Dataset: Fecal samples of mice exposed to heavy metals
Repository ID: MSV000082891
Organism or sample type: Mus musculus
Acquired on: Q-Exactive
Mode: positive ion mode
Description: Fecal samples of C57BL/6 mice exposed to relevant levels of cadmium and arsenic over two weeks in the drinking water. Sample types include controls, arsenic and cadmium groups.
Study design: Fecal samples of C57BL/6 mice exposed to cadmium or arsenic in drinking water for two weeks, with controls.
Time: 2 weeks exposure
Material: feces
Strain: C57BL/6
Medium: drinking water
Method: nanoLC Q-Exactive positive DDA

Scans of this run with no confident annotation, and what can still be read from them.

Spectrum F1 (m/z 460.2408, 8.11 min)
86.0971 100 C5H12N+
175.1080 21 C7H15N2O3+
72.0816 19 C4H10N+
70.0660 18 C4H8N+
283.1407 17
329.1464 13 C13H21N4O6+
173.0561 12 C6H9N2O4+
171.1132 10 C8H15N2O2+
118.0867 10 C5H12NO2+
226.1190 10 C10H16N3O3+
Which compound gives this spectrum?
Ion formula probably C19H34N5O8+. This spectrum alone may not be enough to confirm it. Confidence 0.70.

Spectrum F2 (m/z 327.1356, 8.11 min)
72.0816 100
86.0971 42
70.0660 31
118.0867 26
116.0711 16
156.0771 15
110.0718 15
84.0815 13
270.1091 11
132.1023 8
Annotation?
Fragments with one fitting formula: 118.0867 C5H12NO2+, 116.0711 C5H10NO2+, 86.0971 C5H12N+, 84.0815 C5H10N+, 72.0816 C4H10N+, 70.0660 C4H8N+. Commonly read as 86.0971 (leucine or isoleucine immonium), 70.0660 (proline immonium), though other structures fit.

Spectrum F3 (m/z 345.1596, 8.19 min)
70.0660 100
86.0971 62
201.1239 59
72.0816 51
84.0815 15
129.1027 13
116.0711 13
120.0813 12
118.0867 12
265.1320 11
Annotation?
Tentative formulas, best first: C14H25N4O4S+ (96% of fragment height). Fragments with one fitting formula: 120.0813 C8H10N+, 118.0867 C5H12NO2+, 116.0711 C5H10NO2+, 86.0971 C5H12N+, 84.0815 C5H10N+, 72.0816 C4H10N+, 70.0660 C4H8N+. Commonly read as 86.0971 (leucine or isoleucine immonium), 84.0815 (lysine or pipecolate immonium), 70.0660 (proline immonium), though other structures fit.

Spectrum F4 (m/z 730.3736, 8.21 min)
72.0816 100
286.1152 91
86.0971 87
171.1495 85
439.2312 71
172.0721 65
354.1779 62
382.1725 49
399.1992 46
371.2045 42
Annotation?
Fragments with one fitting formula: 172.0721 C6H10N3O3+, 86.0971 C5H12N+, 72.0816 C4H10N+. Commonly read as 86.0971 (leucine or isoleucine immonium), though other structures fit.

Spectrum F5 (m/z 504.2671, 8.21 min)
86.0971 100 C5H12N+
70.0659 65 C4H8N+
116.0710 30 C5H10NO2+
72.0816 26 C4H10N+
217.0825 26 C8H13N2O5+
171.1131 25 C8H15N2O2+
286.1408 22 C12H20N3O5+
219.1346 20 C9H19N2O4+
84.0815 19 C5H10N+
84.0451 18 C4H6NO+
What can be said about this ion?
Ion formula probably C21H38N5O9+. Confidence 0.59.

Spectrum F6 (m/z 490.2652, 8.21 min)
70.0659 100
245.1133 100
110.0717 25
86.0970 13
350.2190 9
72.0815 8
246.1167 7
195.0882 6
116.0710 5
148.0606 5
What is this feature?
Fragments with one fitting formula: 110.0717 C5H8N3+, 86.0970 C5H12N+, 72.0815 C4H10N+, 70.0659 C4H8N+. Commonly read as 110.0717 (histidine immonium), 70.0659 (proline immonium), though other structures fit.

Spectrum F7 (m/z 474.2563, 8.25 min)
86.0971 100 C5H12N+
171.1131 39 C8H15N2O2+
187.0717 25 C7H11N2O4+
72.0816 25 C4H10N+
175.1080 24 C7H15N2O3+
102.0555 22 C4H8NO2+
118.0867 19 C5H12NO2+
70.0659 19 C4H8N+
285.1564 17
244.0932 15 C9H14N3O5+
Best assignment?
Ion formula probably C20H36N5O8+. Confidence 0.80.

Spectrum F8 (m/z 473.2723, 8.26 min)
86.0971 100 C5H12N+
285.1563 59 C12H21N4O4+
257.1613 44 C11H21N4O3+
370.2456 24 C17H32N5O4+
70.0659 20 C4H8N+
171.1131 19 C8H15N2O2+
228.1346 17 C10H18N3O3+
72.0816 13 C4H10N+
143.1182 12 C7H15N2O+
116.0711 11 C5H10NO2+
Annotation?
Ion C20H37N6O7+, likely [M+H]+ of C20H36N6O7; structure open. A better scan would help confirm this. Confidence 0.71.

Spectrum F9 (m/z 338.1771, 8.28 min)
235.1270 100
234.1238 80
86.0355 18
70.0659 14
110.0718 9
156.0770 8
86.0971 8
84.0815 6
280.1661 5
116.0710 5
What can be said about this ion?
Fragments with one fitting formula: 116.0710 C5H10NO2+, 110.0718 C5H8N3+, 86.0971 C5H12N+, 84.0815 C5H10N+, 70.0659 C4H8N+.

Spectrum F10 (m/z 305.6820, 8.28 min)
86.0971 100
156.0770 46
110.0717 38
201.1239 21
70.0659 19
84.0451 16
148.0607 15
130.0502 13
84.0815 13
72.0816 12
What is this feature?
Fragments with one fitting formula: 86.0971 C5H12N+, 84.0815 C5H10N+, 84.0451 C4H6NO+, 72.0816 C4H10N+, 70.0659 C4H8N+. Commonly read as 86.0971 (leucine or isoleucine immonium), 84.0451 (glutamate or glutamine fragment), 70.0659 (proline immonium), though other structures fit.

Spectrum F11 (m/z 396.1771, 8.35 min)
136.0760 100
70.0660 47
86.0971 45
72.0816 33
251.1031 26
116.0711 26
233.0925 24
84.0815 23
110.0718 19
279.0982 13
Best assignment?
Tentative formulas, best first: C18H26N3O7+ (100% of fragment height). Fragments with one fitting formula: 116.0711 C5H10NO2+, 110.0718 C5H8N3+, 86.0971 C5H12N+, 84.0815 C5H10N+, 72.0816 C4H10N+, 70.0660 C4H8N+. Commonly read as 110.0718 (histidine immonium), 86.0971 (leucine or isoleucine immonium), 84.0815 (lysine or pipecolate immonium), though other structures fit.

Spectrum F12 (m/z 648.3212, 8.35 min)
86.0971 100 C5H12N+
388.1834 79
317.1098 69
72.0816 58 C4H10N+
70.0659 47 C4H8N+
145.0610 46 C5H9N2O3+
370.1728 46
314.1353 39 C13H20N3O6+
260.0882 34 C9H14N3O6+
129.1026 33 C6H13N2O+
Best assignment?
Ion formula probably C26H46N7O12+. This ion alone may not settle the call. Confidence 0.58.

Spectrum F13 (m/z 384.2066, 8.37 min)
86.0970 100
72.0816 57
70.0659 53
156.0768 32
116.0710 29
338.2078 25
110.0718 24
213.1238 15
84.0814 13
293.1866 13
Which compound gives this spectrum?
Tentative formulas, best first: C17H30N5O3S+ (91% of fragment height). Fragments with one fitting formula: 156.0768 C6H10N3O2+, 116.0710 C5H10NO2+, 110.0718 C5H8N3+, 86.0970 C5H12N+, 84.0814 C5H10N+, 72.0816 C4H10N+, 70.0659 C4H8N+. Commonly read as 110.0718 (histidine immonium), 86.0970 (leucine or isoleucine immonium), 70.0659 (proline immonium), though other structures fit.

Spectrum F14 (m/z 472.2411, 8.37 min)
166.0613 100 C7H8N3O2+
86.0971 66 C5H12N+
70.0659 64 C4H8N+
173.0924 36 C7H13N2O3+
313.1300 33 C15H21O7+
244.0930 32 C9H14N3O5+
116.0710 28 C5H10NO2+
72.0816 20 C4H10N+
229.1549 19 C11H21N2O3+
155.0817 16 C7H11N2O2+
What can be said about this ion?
Ion C20H34N5O8+, likely [M+H]+ of C20H33N5O8; structure open. A better scan would help confirm this. Confidence 0.92.

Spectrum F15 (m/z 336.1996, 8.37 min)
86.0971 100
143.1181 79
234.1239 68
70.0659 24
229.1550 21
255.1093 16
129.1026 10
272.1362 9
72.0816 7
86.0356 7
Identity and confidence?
Fragments with one fitting formula: 86.0971 C5H12N+, 72.0816 C4H10N+, 70.0659 C4H8N+. Commonly read as 86.0971 (leucine or isoleucine immonium), 70.0659 (proline immonium), though other structures fit.

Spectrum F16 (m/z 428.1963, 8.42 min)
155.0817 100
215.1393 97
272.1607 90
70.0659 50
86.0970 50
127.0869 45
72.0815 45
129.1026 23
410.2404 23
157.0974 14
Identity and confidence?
Fragments with one fitting formula: 86.0970 C5H12N+, 72.0815 C4H10N+, 70.0659 C4H8N+. Commonly read as 86.0970 (leucine or isoleucine immonium), 70.0659 (proline immonium), though other structures fit.

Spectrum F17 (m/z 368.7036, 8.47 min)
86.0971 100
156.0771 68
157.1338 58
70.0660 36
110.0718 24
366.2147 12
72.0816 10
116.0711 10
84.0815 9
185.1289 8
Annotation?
Fragments with one fitting formula: 156.0771 C6H10N3O2+, 116.0711 C5H10NO2+, 110.0718 C5H8N3+, 86.0971 C5H12N+, 84.0815 C5H10N+, 72.0816 C4H10N+, 70.0660 C4H8N+. Commonly read as 110.0718 (histidine immonium), 86.0971 (leucine or isoleucine immonium), 70.0660 (proline immonium), though other structures fit.

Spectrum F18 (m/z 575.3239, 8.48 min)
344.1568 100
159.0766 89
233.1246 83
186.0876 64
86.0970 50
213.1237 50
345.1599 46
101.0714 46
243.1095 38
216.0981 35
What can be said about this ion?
Ion C24H44N7O9+, likely [M+H]+ of C24H43N7O9; structure open. The selected precursor is its M+1 isotope peak. Confidence 0.85.

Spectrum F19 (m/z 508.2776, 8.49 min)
86.0970 100 C5H12N+
185.1651 63 C10H21N2O+
262.0714 39 C13H12NO5+
72.0815 38 C4H10N+
279.0981 28 C13H15N2O5+
70.0659 28 C4H8N+
237.0872 24 C11H13N2O4+
213.1601 24 C11H21N2O2+
120.0811 19 C8H10N+
182.0815 19 C9H12NO3+
What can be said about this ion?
Ion C24H38N5O7+, likely [M+H]+ of C24H37N5O7; structure open. Class: Polypeptides. A better scan would help confirm this. Confidence 0.87.
Candidates for C24H37N5O7 [M+H]+, with the chance of each: 0.11 CC(O)C(NC(=O)C1CCCN1C(=O)C1CCCN1C(=O)C1CCCN1)C(=O)N1CCCC1C(=O)O (in silico); 0.08 CC(O)C(NC(=O)C1CCCN1C(=O)C1CCCN1)C(=O)N1CCCC1C(=O)N1CCCC1C(=O)O; 0.81 none of these

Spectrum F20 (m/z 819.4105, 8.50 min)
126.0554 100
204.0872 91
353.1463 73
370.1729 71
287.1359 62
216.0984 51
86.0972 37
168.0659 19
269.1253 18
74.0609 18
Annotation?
Fragments with one fitting formula: 86.0972 C5H12N+, 74.0609 C3H8NO+. Commonly read as 86.0972 (leucine or isoleucine immonium), though other structures fit.

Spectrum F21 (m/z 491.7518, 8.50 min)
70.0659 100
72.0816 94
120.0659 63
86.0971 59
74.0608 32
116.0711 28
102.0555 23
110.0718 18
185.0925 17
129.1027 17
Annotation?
Fragments with one fitting formula: 120.0659 C4H10NO3+, 116.0711 C5H10NO2+, 110.0718 C5H8N3+, 102.0555 C4H8NO2+, 86.0971 C5H12N+, 74.0608 C3H8NO+, 72.0816 C4H10N+, 70.0659 C4H8N+. Commonly read as 110.0718 (histidine immonium), 86.0971 (leucine or isoleucine immonium), 70.0659 (proline immonium), though other structures fit.

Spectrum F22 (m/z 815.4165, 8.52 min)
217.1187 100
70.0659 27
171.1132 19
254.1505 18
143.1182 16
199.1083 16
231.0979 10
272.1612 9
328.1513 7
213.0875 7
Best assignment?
Fragments with one fitting formula: 70.0659 C4H8N+. Commonly read as 70.0659 (proline immonium), though other structures fit.

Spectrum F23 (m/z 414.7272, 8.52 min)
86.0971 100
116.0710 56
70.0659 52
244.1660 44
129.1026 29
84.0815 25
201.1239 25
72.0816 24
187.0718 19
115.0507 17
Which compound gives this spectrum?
Fragments with one fitting formula: 116.0710 C5H10NO2+, 115.0507 C4H7N2O2+, 86.0971 C5H12N+, 84.0815 C5H10N+, 72.0816 C4H10N+, 70.0659 C4H8N+. Commonly read as 86.0971 (leucine or isoleucine immonium), 84.0815 (lysine or pipecolate immonium), 70.0659 (proline immonium), though other structures fit.

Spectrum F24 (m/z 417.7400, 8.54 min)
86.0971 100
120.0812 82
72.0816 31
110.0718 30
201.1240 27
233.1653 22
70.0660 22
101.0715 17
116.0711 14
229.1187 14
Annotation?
Fragments with one fitting formula: 120.0812 C8H10N+, 116.0711 C5H10NO2+, 110.0718 C5H8N3+, 101.0715 C4H9N2O+, 86.0971 C5H12N+, 72.0816 C4H10N+, 70.0660 C4H8N+. Commonly read as 120.0812 (phenylalanine immonium), 110.0718 (histidine immonium), 86.0971 (leucine or isoleucine immonium), though other structures fit.

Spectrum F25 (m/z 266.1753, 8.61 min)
266.1754 100 C15H24NO3+ precursor
110.0718 17
120.0812 15 C8H10N+
166.0866 8 C9H12NO2+
86.0971 8 C5H12N+
69.0707 8 C5H9+
84.0815 7 C5H10N+
141.1025 6
110.0242 4 C5H4NO2+
87.0560 4
What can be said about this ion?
Ion formula probably C15H24NO3+. Confidence 0.70.

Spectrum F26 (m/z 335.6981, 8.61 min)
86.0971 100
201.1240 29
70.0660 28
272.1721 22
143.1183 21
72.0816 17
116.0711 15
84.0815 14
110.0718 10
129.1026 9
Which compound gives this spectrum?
Fragments with one fitting formula: 116.0711 C5H10NO2+, 110.0718 C5H8N3+, 86.0971 C5H12N+, 84.0815 C5H10N+, 72.0816 C4H10N+, 70.0660 C4H8N+. Commonly read as 86.0971 (leucine or isoleucine immonium), 70.0660 (proline immonium), though other structures fit.

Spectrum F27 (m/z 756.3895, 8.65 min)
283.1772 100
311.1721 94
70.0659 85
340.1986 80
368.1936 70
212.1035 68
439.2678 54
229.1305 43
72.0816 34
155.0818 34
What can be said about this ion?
Fragments with one fitting formula: 72.0816 C4H10N+, 70.0659 C4H8N+. Commonly read as 70.0659 (proline immonium), though other structures fit.

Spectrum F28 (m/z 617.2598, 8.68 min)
70.0660 100 C4H8N+
86.0971 74 C5H12N+
155.0818 33 C7H11N2O2+
116.0711 28 C5H10NO2+
72.0816 25 C4H10N+
104.0535 24 C4H10NS+
227.1031 21 C10H15N2O4+
229.1550 20 C11H21N2O3+
215.1396 17 C10H19N2O3+
243.1342 16 C11H19N2O4+
Best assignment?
Ion formula probably C25H41N6O10S+. Confidence 0.82.

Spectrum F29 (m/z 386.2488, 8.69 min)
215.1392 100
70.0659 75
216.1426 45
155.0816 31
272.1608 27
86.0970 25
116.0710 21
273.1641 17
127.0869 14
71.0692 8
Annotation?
Ion formula probably C18H33N4O5+. The selected precursor is its M+1 isotope peak. Confidence 0.71.

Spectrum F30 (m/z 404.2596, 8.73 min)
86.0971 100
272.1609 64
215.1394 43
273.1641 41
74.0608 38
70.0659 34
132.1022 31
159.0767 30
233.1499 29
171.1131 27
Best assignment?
Ion C18H35N4O6+, likely [M+H]+ of C18H34N4O6; structure open. The selected precursor is its M+1 isotope peak. Confidence 0.82.
